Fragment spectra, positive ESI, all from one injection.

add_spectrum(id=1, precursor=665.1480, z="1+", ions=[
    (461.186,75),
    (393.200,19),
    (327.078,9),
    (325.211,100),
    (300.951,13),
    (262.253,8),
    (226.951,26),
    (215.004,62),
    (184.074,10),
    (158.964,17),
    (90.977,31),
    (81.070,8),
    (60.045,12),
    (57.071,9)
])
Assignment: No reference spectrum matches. No confident formula. Small ions: 81.070 C6H9+, 60.045 C2H6NO+, 57.071 C4H9+. Retention time: 10.1 min. Energy setting: 40.

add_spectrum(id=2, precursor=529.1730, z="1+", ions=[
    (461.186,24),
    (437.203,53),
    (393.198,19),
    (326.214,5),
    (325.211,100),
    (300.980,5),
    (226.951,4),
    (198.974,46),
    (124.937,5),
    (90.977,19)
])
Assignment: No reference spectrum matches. No confident formula. Retention time: 10.1 min. Energy setting: 40.

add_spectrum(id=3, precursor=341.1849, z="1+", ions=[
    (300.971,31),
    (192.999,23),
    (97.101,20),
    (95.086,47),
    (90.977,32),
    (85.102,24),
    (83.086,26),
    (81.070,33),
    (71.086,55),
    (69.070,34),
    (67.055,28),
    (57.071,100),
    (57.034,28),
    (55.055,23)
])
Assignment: Tentative composition C20H25N2O3+. This spectrum alone may not be enough to confirm it. Retention time: 10.1 min. Energy setting: 40.
Possible structures for C20H21NO3 [M+NH4]+ (probability): Fmoc-Prolinol, O=C(OCC1c2ccccc2-c2ccccc21)N1CCCC1CO, p=0.20 | not listed, p=0.80
Peak assignments: 97.101 = C7H13+ | 95.086 = C7H11+ | 85.102 = C6H13+ | 83.086 = C6H11+ | 81.070 = C6H9+ | 71.086 = C5H11+ | 69.070 = C5H9+ | 67.055 = C5H7+ | 57.071 = C4H9+ | 57.034 = C3H5O+ | 55.055 = C4H7+

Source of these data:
Species: Triticum aestivum
Acquired on: Thermo Q Exactive HF-X Orbitrap
Extract: 80% methanol
Strain: Zhoumai 22
Method: positive polarity, C18
Material: grain
Run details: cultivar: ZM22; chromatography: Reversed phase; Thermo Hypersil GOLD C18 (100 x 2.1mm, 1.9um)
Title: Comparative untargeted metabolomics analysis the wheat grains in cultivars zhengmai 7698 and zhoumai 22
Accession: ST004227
